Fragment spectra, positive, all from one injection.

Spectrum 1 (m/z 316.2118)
[258.1700 100] <C13H24NO4+ (loss of C3H6O)>
[137.0962 23] <C9H13O+>
[316.2123 15] <C16H30NO5+ (precursor)>
[222.1491 11] <C13H20NO2+ (loss of C3H10O3)>
[119.0856 5] <C9H11+>
[86.0601 5] <C4H8NO+>
[87.0442 4]
[98.0602 3]
[124.0756 2]
[172.1334 2]
[154.1229 2]
[86.0965 2]
[109.1012 2]
[157.1341 2]
Identity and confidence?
Best ion formula, uncertain: C16H30NO5+. RT 2.3 min.

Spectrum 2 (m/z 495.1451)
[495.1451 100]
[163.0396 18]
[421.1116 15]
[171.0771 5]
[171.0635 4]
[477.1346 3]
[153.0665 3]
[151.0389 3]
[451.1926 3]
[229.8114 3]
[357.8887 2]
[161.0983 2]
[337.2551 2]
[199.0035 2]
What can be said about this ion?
Losses from the precursor: H2O to 477.1346. Fragments with one fitting formula: 171.0771 C7H11N2O3+, 153.0665 C7H9N2O2+. No formula scored well. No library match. RT 2.3 min.

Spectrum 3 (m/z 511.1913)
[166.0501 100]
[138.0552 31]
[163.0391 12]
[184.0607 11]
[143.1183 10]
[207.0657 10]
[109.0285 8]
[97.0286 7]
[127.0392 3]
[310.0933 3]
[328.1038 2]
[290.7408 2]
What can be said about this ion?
Fragments with one fitting formula: 143.1183 C7H15N2O+, 138.0552 C7H8NO2+, 109.0285 C6H5O2+, 97.0286 C5H5O2+. Ranked ion formulas (unconfirmed): C23H31N2O11+ (97% of fragment height). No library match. RT 2.7 min.

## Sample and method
Organism or sample type: Cucumis melo (melon)
Instrument: Q Exactive
Material: leaves
Treatment: Bacillus subtilis triple mutant alone
Time: 5 days
Dataset: bacterized leaves
Tags: Leaves changes after bacterization
